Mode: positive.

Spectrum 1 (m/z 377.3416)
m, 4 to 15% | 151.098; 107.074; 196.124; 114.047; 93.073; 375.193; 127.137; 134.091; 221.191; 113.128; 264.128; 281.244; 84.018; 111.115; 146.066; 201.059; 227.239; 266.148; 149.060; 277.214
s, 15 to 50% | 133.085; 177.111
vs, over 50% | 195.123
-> Ion formula probably C23H46NaO2+. This ion alone may not settle the call. Much of the strong signal is not assigned to this ion. tR 410 s.

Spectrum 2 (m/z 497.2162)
w, up to 4% | 129.066; 182.088; 281.066; 287.130; 367.223; 373.118; 458.253; 495.166
m, 4 to 15% | 259.095; 438.171; 477.243; 370.779; 421.215; 271.148; 115.897; 254.175; 133.102 [C10H13+]; 173.071; 437.175; 479.346; 105.074; 165.093; 230.126; 260.963; 306.013; 113.057 [C4H10NaO2+]; 123.084; 167.040; 248.984; 261.017; 262.211; 317.152; 339.190; 378.271
s, 15 to 50% | 262.112
vs, over 50% | 261.111
-> Ion formula probably C26H34NaO8+. A better scan would help confirm this. tR 252 s.

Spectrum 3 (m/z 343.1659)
m, 4 to 15% | 289.176; 164.078; 135.037; 179.183; 219.130; 231.047; 231.137 [C15H19O2+]; 207.962; 259.174; 340.275; 113.059 [C6H9O2+]; 171.032; 225.149; 263.074; 90.041; 106.037; 277.224; 321.142; 152.117; 157.086 [C8H13O3+]; 192.992; 202.026; 208.975; 209.994; 236.067; 265.013; 303.126; 179.034 [C9H7O4+]; 213.109 [C11H17O4+]; 255.077 [C14H11N2O3+ loss of C5H12O]; 260.055; 316.211; 121.098 [C4H13N2O2+]; 210.074 [C10H12NO4+]
s, 15 to 50% | 105.033 [C7H5O+]
vs, over 50% | 163.075 [C10H11O2+]
-> Ion formula probably C19H23N2O4+. tR 299 s.

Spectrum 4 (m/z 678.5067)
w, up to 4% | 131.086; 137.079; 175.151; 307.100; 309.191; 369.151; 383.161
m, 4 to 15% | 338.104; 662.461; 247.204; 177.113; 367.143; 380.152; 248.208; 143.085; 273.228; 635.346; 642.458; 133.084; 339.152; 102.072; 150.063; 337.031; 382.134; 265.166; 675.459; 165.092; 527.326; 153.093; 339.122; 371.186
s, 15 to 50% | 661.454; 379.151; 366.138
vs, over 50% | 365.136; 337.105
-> Ion formula probably C36H73NO8P+. A better scan would help confirm this. tR 384 s.

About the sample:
Source: Homo sapiens
MS platform: maXis
Study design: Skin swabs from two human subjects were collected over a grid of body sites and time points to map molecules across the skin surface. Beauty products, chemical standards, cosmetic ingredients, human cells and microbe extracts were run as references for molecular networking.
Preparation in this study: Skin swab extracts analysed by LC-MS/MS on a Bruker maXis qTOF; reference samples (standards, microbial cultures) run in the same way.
Material: skin swab
Data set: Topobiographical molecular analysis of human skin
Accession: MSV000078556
